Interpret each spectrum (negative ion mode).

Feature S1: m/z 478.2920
**INTENSE (over 50%)** 281.2471 [C18H33O2-]
**MODERATE (15 to 50%)** 478.2920 [C23H45NO7P- (precursor)]
**FAINT (up to 15%)** 359.0021; 299.3215; 196.0369 [C5H11NO5P-]
What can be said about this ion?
Likely the lipid LPE 18:1 (C23H46NO7P, [M-H]-). Confidence 0.72. Retention time: 155 s. Collision energy 35.

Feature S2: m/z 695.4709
**INTENSE (over 50%)** 695.4713 [C39H67O10- (precursor)]
**MODERATE (15 to 50%)** 281.2466 [C18H33O2-]; 187.0966 [C9H15O4-]; 125.0962 [C8H13O-]
**FAINT (up to 15%)** 649.4603 [C38H65O8- (loss of CH2O2)]; 635.4100 [C36H59O9- (loss of C3H8O)]; 525.3730 [C30H53O7-]; 518.5839; 293.1024 [C15H17O6-]; 255.2311 [C16H31O2-]; 171.1016 [C9H15O3-]; 139.9996; 118.9844; 111.0808 [C7H11O-]
What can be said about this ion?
Best ion formula, uncertain: C39H67O10-. Retention time: 152 s. Collision energy 35.

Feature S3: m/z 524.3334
**INTENSE (over 50%)** 464.3126 [C23H47NO6P- (loss of C2H4O2)]
**MODERATE (15 to 50%)** 152.9950 [C3H6O5P-]
**FAINT (up to 15%)** 437.2657 [C21H42O7P- (loss of C4H9NO)]; 346.0428; 266.2846 [C18H36N-]; 253.0941; 224.0682 [C7H15NO5P-]; 208.1517; 178.2152; 161.8506; 156.1541; 129.9728
Annotation?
Ion C25H51NO8P-, likely [M+HCOO]- of C24H50NO6P; structure open. Confidence 0.93. Retention time: 158 s. Collision energy 35.

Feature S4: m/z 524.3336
**INTENSE (over 50%)** 464.3123 [C23H47NO6P- (loss of C2H4O2)]
**FAINT (up to 15%)** 437.2650 [C21H42O7P- (loss of C4H9NO)]; 239.2364 [C16H31O-]; 224.0679 [C7H15NO5P-]; 168.0420 [C4H11NO4P-]; 152.9947 [C3H6O5P-]; 78.9585 [O3P-]
What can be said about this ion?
Ion C25H51NO8P-, likely [M+HCOO]- of C24H50NO6P; structure open. Class: Glycerophospholipids. Confidence 0.96. Retention time: 155 s. Collision energy 35.

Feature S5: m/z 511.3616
**INTENSE (over 50%)** 511.3618 [C29H51O7- (precursor)]; 465.1683; 333.0715; 281.2472 [C18H33O2-]; 111.0808 [C7H11O-]
**MODERATE (15 to 50%)** 315.0614; 247.1170 [C11H19O6-]; 229.1069 [C11H17O5-]; 173.0809 [C8H13O4-]
**FAINT (up to 15%)** 450.0623; 228.0148; 225.9980; 198.8727; 174.9763; 112.9848
Which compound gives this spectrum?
Best ion formula, uncertain: C29H51O7-. Retention time: 158 s. Collision energy 35.

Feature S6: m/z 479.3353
**INTENSE (over 50%)** 479.3350 [C28H47O6- (precursor)]; 282.2505; 87.0082 [C3H3O3-]
**MODERATE (15 to 50%)** 435.3450 [C27H47O4- (loss of CO2)]; 281.2477 [C18H33O2-]
**FAINT (up to 15%)** 331.1060; 295.9859; 283.2618 [C18H35O2-]; 181.0795; 123.1618; 123.0810 [C8H11O-]; 94.0909; 92.0840
What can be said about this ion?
Best ion formula, uncertain: C28H47O6-. A better scan would help confirm this. Confidence 0.86. Retention time: 154 s. Collision energy 35.

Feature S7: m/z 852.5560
**INTENSE (over 50%)** 792.5359 [C41H79NO11P- (loss of C2H4O2)]
**MODERATE (15 to 50%)** 329.2312 [C18H33O5-]; 255.2312 [C16H31O2-]
**FAINT (up to 15%)** 749.9052; 721.4630 [C37H70O11P-]; 636.7051; 486.8321; 469.2864; 415.6674; 293.2082 [C18H29O3-]; 215.8280; 211.1326; 171.1017 [C9H15O3-]; 132.1662; 119.9112; 115.8742
Best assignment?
Tentatively the lipid PC 34:1;O3 (C42H82NO11P, [M+HCOO]-). Confidence 0.54. Retention time: 153 s. Collision energy 35.

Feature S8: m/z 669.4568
**INTENSE (over 50%)** 669.4552 [C37H65O10- (precursor)]
**MODERATE (15 to 50%)** 255.2310 [C16H31O2-]; 187.0963 [C9H15O4-]; 125.0962 [C8H13O-]
**FAINT (up to 15%)** 532.1127; 499.3614 [C28H51O7-]; 431.2255 [C21H35O9-]; 376.2567; 261.1325 [C12H21O6-]; 243.1222 [C12H19O5-]
Annotation?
Best ion formula, uncertain: C37H65O10-. Retention time: 148 s. Collision energy 35.

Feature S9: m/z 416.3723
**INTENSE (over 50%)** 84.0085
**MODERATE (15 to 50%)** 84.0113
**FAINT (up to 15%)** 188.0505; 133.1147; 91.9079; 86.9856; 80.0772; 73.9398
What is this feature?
Candidate ion formulas, none certain: C24H50NO4-, score 0.40. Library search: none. Retention time: 149 s. Collision energy 35.

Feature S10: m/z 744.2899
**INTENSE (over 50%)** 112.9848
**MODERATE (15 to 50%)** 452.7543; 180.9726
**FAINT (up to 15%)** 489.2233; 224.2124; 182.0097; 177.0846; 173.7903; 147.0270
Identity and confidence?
Candidate ion formulas, none certain: C44H43FN3O5S-, score 0.14. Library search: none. Retention time: 149 s. Collision energy 35.

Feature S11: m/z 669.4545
**INTENSE (over 50%)** 669.4562 [C37H65O10- (precursor)]
**MODERATE (15 to 50%)** 255.2313 [C16H31O2-]; 187.0972 [C9H15O4-]; 125.0964 [C8H13O-]
**FAINT (up to 15%)** 445.8549; 410.4245; 389.1711; 389.1412 [C17H25O10-]; 264.7406; 224.9603; 186.9946; 174.0797; 165.0831; 104.9953; 83.0212
Identity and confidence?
Best ion formula, uncertain: C37H65O10-. Retention time: 152 s. Collision energy 35.

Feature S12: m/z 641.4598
**INTENSE (over 50%)** 641.4605 [C36H65O9- (precursor)]; 595.3687; 505.3181; 463.2719; 255.2316 [C16H31O2-]; 125.0964 [C8H13O-]
**MODERATE (15 to 50%)** 499.3629 [C28H51O7-]; 159.1015 [C8H15O3-]
**FAINT (up to 15%)** 634.2128; 484.6647; 433.4867; 403.2315 [C20H35O8-]; 261.1326 [C12H21O6-]; 254.9412; 243.1223 [C12H19O5-]; 187.0966 [C9H15O4-]; 100.9327; 97.0654 [C6H9O-]
What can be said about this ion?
Best ion formula, uncertain: C36H65O9-. Retention time: 159 s. Collision energy 35.

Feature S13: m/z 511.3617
**INTENSE (over 50%)** 511.3617 [C29H51O7- (precursor)]; 333.0714; 281.2468 [C18H33O2-]; 111.0807 [C7H11O-]
**MODERATE (15 to 50%)** 465.1679; 315.0608; 247.1173 [C11H19O6-]; 229.1065 [C11H17O5-]; 173.0808 [C8H13O4-]
**FAINT (up to 15%)** 454.9659; 311.2203 [C18H31O4-]; 270.1712; 267.2309 [C17H31O2-]; 255.2314 [C16H31O2-]; 228.0139; 225.9984; 184.0426; 155.1069 [C9H15O2-]; 155.0702; 151.8076; 137.0962 [C9H13O-]; 125.0960; 92.9843; 79.1078
Which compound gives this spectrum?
Best ion formula, uncertain: C29H51O7-. Retention time: 151 s. Collision energy 35.

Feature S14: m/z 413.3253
**INTENSE (over 50%)** 255.2316 [C16H31O2-]
**FAINT (up to 15%)** 349.9050; 311.9245; 140.9379
Identity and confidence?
Ion C24H45O5-, likely [M-H]- of C24H46O5; structure open. Confidence 0.71. Retention time: 155 s. Collision energy 35.

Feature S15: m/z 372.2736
**INTENSE (over 50%)** 326.2692 [C19H36NO3- (loss of CH2O2)]
**MODERATE (15 to 50%)** 193.0076; 134.0929; 113.9743; 103.0443
Which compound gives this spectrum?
Ion formula C20H38NO5-; adduct and structure open. A better scan would help confirm this. Confidence 0.97. Retention time: 158 s. Collision energy 35.

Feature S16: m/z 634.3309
**INTENSE (over 50%)** 112.9849 [C2H2NaO4-]
**FAINT (up to 15%)** 444.1037; 375.9460; 327.8092; 281.2472; 208.1973; 190.8070; 173.0579; 100.0764
What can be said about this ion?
Best ion formula, uncertain: C28H54NNaO11P-. This ion alone may not settle the call. Confidence 0.73. Retention time: 149 s. Collision energy 35.

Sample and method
Organism: Homo sapiens
Mass spectrometer: Obitrap ID-X Tribrid
Method: HILIC, negative ESI, metabolomics
Time: 2-10 days (fresh, pre-placement)
Clinical group: deceased body donor
Material: tibial bone
Decomposition stage: Fresh
Study: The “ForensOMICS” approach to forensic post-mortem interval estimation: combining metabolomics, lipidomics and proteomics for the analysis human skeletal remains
